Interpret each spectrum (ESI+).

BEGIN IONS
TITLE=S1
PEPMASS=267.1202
207.098 100 C10H16NaO3+ (loss of C2H4O2)
121.101 29
107.085 19 C8H11+
145.103 13
135.117 12
133.103 12
139.111 10 C9H15O+
208.099 10
267.120 9 precursor
149.096 8
161.096 8 C11H13O+
163.111 8 C11H15O+
135.083 8
105.070 8 C8H9+
123.080 8
119.086 7 C9H11+
206.087 6
131.087 6
81.068 6
95.085 5 C7H11+
189.129 5
93.072 5
133.072 5
130.081 5
139.073 4 C6H12NaO2+
121.064 4
125.092 4
144.093 4
END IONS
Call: Ion C12H20NaO5+, likely [M+Na]+ of C12H20O5; structure open. Retention 240 s.

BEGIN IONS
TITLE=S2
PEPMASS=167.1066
91.054 100 C7H7+ (loss of C3H8O2)
107.085 98 C8H11+ (loss of C2H4O2)
105.069 81 C8H9+ (loss of C2H6O2)
121.101 58
105.045 43
79.055 39 C6H7+ (loss of C4H8O2)
93.069 37 C7H9+ (loss of C3H6O2)
109.064 29 C7H9O+ (loss of C3H6O)
119.060 25
77.039 18 C6H5+ (loss of C4H10O2)
119.085 16 C9H11+ (loss of CH4O2)
97.065 13 C6H9O+ (loss of C4H6O)
103.053 13 C8H7+ (loss of C2H8O2)
133.076 13
95.050 11
81.070 11 C6H9+ (loss of C4H6O2)
95.086 10 C7H11+ (loss of C3H4O2)
107.051 8
106.076 8
121.063 8
92.059 6
106.046 6
123.082 4
108.087 4
117.066 4
125.059 4 C7H9O2+ (loss of C3H6)
END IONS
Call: Ion C10H15O2+, likely [M+H]+ of C10H14O2; structure open. Retention 243 s.
Structure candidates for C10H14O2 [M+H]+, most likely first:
  Mintlactone, CC1=C2CCC(C)CC2OC1=O (0.09)
  Rotundifolone, CC(C)=C1CCC2(C)OC2C1=O (0.05)
  not listed (0.86)

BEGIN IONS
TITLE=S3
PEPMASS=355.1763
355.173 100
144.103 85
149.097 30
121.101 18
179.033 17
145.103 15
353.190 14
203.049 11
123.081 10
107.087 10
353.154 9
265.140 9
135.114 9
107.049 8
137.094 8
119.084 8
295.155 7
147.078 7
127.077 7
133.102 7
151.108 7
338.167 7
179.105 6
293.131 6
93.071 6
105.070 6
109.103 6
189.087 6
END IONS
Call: By mass alone: 105.070 C8H9+. Retention 249 s.

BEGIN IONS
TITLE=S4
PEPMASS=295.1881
295.187 100 precursor
293.173 25
145.100 16 C11H13+
105.069 11 C8H9+
133.102 11
159.116 11 C12H15+
107.086 11 C8H11+
149.097 10
121.102 10
135.117 10
173.097 9
119.084 9
109.064 9 C7H9O+
144.102 8
143.087 7
187.116 7
93.070 7 C7H9+
131.084 7 C10H11+
173.132 7 C13H17+
275.158 7
157.101 7 C12H13+
123.082 7
163.117 7
147.117 6 C11H15+
137.057 6 C6H10NaO2+
161.097 6
191.105 5
135.084 5
END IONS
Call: Tentative composition C15H28NaO4+. Retention 256 s.

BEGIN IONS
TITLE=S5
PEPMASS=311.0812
156.077 100 C6H10N3O2+
156.011 37 C6H6NO2S+
108.045 36 C6H6NO+
92.050 19 C6H6N+
311.081 17 precursor
245.102 11 C12H13N4O2+ (loss of H2O2S)
154.061 9 C6H8N3O2+
173.058 8
155.068 8
218.023 7 C6H8N3O4S+ (loss of C6H7N)
157.079 7
127.050 4 C5H7N2O2+
141.053 4
230.080 3
110.059 3
109.048 3
125.059 2
157.014 2
236.035 2
120.055 2
246.110 2
126.065 1
135.118 1
309.168 1
251.125 1
93.054 1
157.052 1
124.052 1
END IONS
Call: [M+H]+ of C12H14N4O4S, probably Sulfadimethoxine, COc1cc(NS(=O)(=O)c2ccc(N)cc2)nc(OC)n1. Likely class: Benzene and substituted derivatives. Retention 262 s.
Structure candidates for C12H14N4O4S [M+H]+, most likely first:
  Sulfadimethoxine, COc1cc(NS(=O)(=O)c2ccc(N)cc2)nc(OC)n1 (0.79)
  sulphamoprine, COc1cc(OC)nc(NS(=O)(=O)c2ccc(N)cc2)n1 (0.09)
  Sulfadoxine, COc1ncnc(NS(=O)(=O)c2ccc(N)cc2)c1OC (0.05)
  not listed (0.07)

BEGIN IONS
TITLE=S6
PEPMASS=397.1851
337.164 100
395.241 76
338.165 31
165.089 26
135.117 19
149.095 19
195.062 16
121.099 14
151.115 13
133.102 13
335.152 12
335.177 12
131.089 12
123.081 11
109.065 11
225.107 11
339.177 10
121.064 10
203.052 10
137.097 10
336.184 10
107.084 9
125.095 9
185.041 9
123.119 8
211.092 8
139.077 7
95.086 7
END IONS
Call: Losses from the precursor: C2H4O2 to 337.164. By mass alone: 137.097 C9H13O+, 95.086 C7H11+. Retention 267 s.

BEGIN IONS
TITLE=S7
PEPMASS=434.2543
314.211 100 C20H28NO2+
315.214 23
268.206 13 C19H26N+
374.234 13 C22H32NO4+ (loss of C2H4O2)
296.200 12 C20H26NO+
375.217 5 C22H31O5+ (loss of C2H5NO)
434.252 4 precursor
200.144 4 C14H18N+
187.135 4
151.111 3
316.217 3
153.129 3
373.199 3
269.210 3
377.189 2
297.203 2
377.227 2
278.190 2
135.117 2
123.116 2
123.081 2
137.095 2
167.107 2
107.085 2
141.091 2
165.092 2
109.101 2
270.218 2
END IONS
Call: Tentative composition C24H36NO6+. Retention 277 s.

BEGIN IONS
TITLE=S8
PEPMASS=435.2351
375.214 100 C20H32NaO5+ (loss of C2H4O2)
377.229 71 C20H34NaO5+ (loss of C2H2O2)
377.203 49
377.168 44
373.198 43 C20H30NaO5+ (loss of C2H6O2)
435.237 36 precursor
375.178 34 C19H28NaO6+ (loss of C3H8O)
379.203 30
376.215 28
135.116 26
227.091 23 C11H15O5+
207.099 22 C10H16NaO3+
153.126 21
107.086 20 C8H11+
133.102 19
123.080 18
379.246 18
149.096 17
139.112 16 C9H15O+
205.084 16 C10H14NaO3+
433.221 16
123.117 16
378.231 16
265.102 15
374.200 14
121.100 14
167.106 14 C10H15O2+
151.113 14
END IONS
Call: Ion C22H36NaO7+, likely [M+Na]+ of C22H36O7; structure open. Retention 293 s.

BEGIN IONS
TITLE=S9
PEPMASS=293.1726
293.173 100 precursor
275.161 73 C15H24NaO3+ (loss of H2O)
177.089 73 C9H14NaO2+
135.079 19 C9H11O+
178.091 19
145.101 16 C11H13+
171.117 13 C13H15+
159.116 13 C12H15+
107.085 13 C8H11+
147.081 12 C10H11O+
219.097 12
149.097 12
133.102 11
121.102 11
105.071 11 C8H9+
123.080 10
91.055 10
133.065 10 C9H9O+
235.131 10
173.099 10
109.097 10
173.132 9 C13H17+
93.070 9 C7H9+
131.084 9
291.156 9
119.085 9 C9H11+
137.062 9
157.101 9 C12H13+
END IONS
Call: Ion C15H26NaO4+, likely [M+Na]+ of C15H26O4; structure open. Retention 294 s.

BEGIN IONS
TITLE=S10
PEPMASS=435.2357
375.215 100
377.195 56
377.229 47 C20H34NaO5+ (loss of C2H2O2)
435.235 39 precursor
207.099 37 C10H16NaO3+
376.216 32
373.197 26 C20H30NaO5+ (loss of C2H6O2)
205.085 25 C12H13O3+
267.120 22 C12H20NaO5+
433.222 22
153.128 19
135.117 19
379.210 18
165.091 17 C10H13O2+
133.101 17
183.100 16 C8H16NaO3+
121.099 15
151.112 15
107.086 15 C8H11+
227.089 14 C9H16NaO5+
167.107 12 C10H15O2+
123.115 12
265.104 12 C12H18NaO5+
378.235 12
95.085 12 C7H11+
149.096 12
141.089 11 C6H14NaO2+
374.204 9
END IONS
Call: Ion C22H36NaO7+, likely [M+Na]+ of C22H36O7; structure open. Retention 296 s.

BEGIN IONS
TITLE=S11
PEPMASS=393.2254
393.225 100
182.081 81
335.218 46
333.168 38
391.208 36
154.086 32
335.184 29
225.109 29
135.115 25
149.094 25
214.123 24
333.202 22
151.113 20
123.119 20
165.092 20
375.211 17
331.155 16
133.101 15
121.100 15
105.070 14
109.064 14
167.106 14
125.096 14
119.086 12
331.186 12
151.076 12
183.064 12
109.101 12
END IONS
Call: By mass alone: 165.092 C10H13O2+, 125.096 C8H13O+, 119.086 C9H11+, 109.101 C8H13+, 105.070 C8H9+. Retention 298 s.

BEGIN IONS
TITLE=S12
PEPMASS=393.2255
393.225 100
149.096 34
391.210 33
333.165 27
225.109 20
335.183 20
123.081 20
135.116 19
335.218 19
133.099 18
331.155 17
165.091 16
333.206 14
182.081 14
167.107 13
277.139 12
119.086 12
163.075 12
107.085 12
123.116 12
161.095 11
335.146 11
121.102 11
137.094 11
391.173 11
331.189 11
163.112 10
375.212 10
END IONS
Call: By mass alone: 163.112 C11H15O+, 119.086 C9H11+, 107.085 C8H11+. Formula candidates: C20H34NaO6+, score 0.45. Retention 300 s.

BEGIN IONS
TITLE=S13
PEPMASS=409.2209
349.199 100 C18H30NaO5+ (loss of C2H4O2)
347.183 74
409.219 32 precursor
407.205 31
196.095 31
351.212 29 C18H32NaO5+ (loss of C2H2O2)
149.096 23
350.201 20
135.116 19
107.085 19 C8H11+
168.102 18
121.102 17
348.186 16
165.091 14 C10H13O2+
133.099 13
137.095 12
151.110 12
123.081 11
351.183 10
121.064 10 C8H9O+
147.079 10 C8H12NaO+
181.085 10 C10H13O3+
119.085 10 C9H11+
153.128 10
163.077 9
125.095 9
305.209 9
109.100 8
END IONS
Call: Ion C20H34NaO7+, likely [M+Na]+ of C20H34O7; structure open. Retention 300 s.

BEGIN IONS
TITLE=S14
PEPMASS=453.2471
391.210 100
393.224 100 C20H34NaO6+ (loss of C2H4O2)
241.105 52 C10H18NaO5+
453.245 33 precursor
451.231 31
333.168 30
394.229 27
392.208 20
207.099 16 C10H16NaO3+
239.090 14 C12H15O5+
165.091 10 C10H13O2+
133.101 9
223.094 9 C10H16NaO4+
209.117 8 C12H17O3+
135.116 8
390.196 8
267.120 8 C12H20NaO5+
242.106 8
149.098 7
107.083 7
121.100 7
109.101 7 C8H13+
395.236 7
151.110 6
334.164 6
125.094 5 C6H14NaO+
161.094 5 C9H14NaO+
109.065 5 C7H9O+
END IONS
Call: Tentative composition C22H38NaO8+. Another ion of the same compound would help confirm this. Retention 301 s.

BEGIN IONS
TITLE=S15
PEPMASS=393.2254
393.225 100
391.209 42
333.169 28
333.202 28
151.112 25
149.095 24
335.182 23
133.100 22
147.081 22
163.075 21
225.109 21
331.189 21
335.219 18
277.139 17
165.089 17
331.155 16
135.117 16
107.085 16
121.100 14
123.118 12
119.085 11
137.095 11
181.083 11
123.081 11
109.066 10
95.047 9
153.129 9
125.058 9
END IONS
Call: Losses from the precursor: C2H4O2 to 333.202. By mass alone: 119.085 C9H11+, 109.066 C7H9O+, 107.085 C8H11+. Retention 302 s.

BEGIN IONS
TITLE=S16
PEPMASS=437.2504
375.214 100
377.230 98 C20H34NaO5+ (loss of C2H4O2)
207.098 30 C10H16NaO3+
376.218 22
378.233 21
437.250 21 precursor
435.236 20
379.210 19
135.118 14
227.089 13 C9H16NaO5+
205.084 9 C10H14NaO3+
209.077 8
255.082 8 C10H16NaO6+
195.062 8 C8H12NaO4+
153.128 8
225.112 7 C12H17O4+
107.085 6 C8H11+
267.120 5 C12H20NaO5+
225.074 5
374.196 5
149.097 5
163.074 5 C10H11O2+
167.105 5
151.076 5 C9H11O2+
105.071 5
165.090 5 C10H13O2+
203.067 5 C10H12NaO3+
233.115 5
END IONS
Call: Ion C22H38NaO7+, likely [M+Na]+ of C22H38O7; structure open. Retention 305 s.

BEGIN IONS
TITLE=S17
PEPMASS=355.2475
121.101 100
135.117 42
139.112 36 C9H15O+
167.106 35 C10H15O2+
123.117 33
153.127 29
107.085 29 C8H11+
149.097 23
95.085 20 C7H11+
125.059 19 C7H9O2+
109.101 14 C8H13+
93.070 13 C7H9+
105.069 12 C8H9+
81.070 12 C6H9+
109.065 11 C7H9O+
95.050 11 C6H7O+
97.064 11
163.074 10
123.080 10
137.095 10
133.102 9
165.091 9 C10H13O2+
119.086 9 C9H11+
151.112 8
131.085 8 C10H11+
145.099 7
136.122 7
107.049 7 C7H7O+
END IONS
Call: Ion C20H35O5+, likely [M+H]+ of C20H34O5; structure open. Retention 308 s.

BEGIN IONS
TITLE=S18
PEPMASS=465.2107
255.084 100 C10H16NaO6+
195.062 88 C8H12NaO4+
345.166 77 C18H26NaO5+
405.189 39
133.101 25
135.117 22
407.202 19 C20H32NaO7+ (loss of C2H2O2)
346.171 18
465.211 17 precursor
403.204 14
151.111 14
233.114 13 C12H18NaO3+
406.193 13
256.089 12
407.241 11
403.177 11
153.127 10
107.086 10 C8H11+
347.219 10 C19H32NaO4+
196.063 8
347.173 8
343.191 8 C21H27O4+
123.117 7
463.236 6
165.091 6 C10H13O2+
137.095 6 C9H13O+
177.091 6 C11H13O2+
149.096 6
END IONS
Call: Ion C22H34NaO9+, likely [M+Na]+ of C22H34O9; structure open. Another ion of the same compound would help confirm this. Retention 316 s.

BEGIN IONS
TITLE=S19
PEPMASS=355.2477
121.101 100
135.116 84
139.112 56 C9H15O+
167.107 47 C10H15O2+
107.085 45 C8H11+
153.127 41
149.096 35
123.116 27
95.086 26 C7H11+
109.102 26 C8H13+
125.060 24 C7H9O2+
165.092 20 C10H13O2+
95.050 18 C6H7O+
123.079 18
133.101 18
163.075 17 C10H11O2+
107.051 17
93.069 14 C7H9+
105.068 13
81.070 12 C6H9+
185.116 12
97.066 12 C6H9O+
109.064 12 C7H9O+
151.111 12
125.095 11
136.120 11
153.091 10 C9H13O2+
79.055 10 C6H7+
END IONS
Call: Ion C20H35O5+, likely [M+H]+ of C20H34O5; structure open. Retention 317 s.

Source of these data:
Source given for the study: food metagenome
Instrument: maXis
Material: food and beverage
Extract: ethanol
Method: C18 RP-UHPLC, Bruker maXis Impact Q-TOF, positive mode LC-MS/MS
Dataset: Global Foodomics dataset 3500
Keywords: food
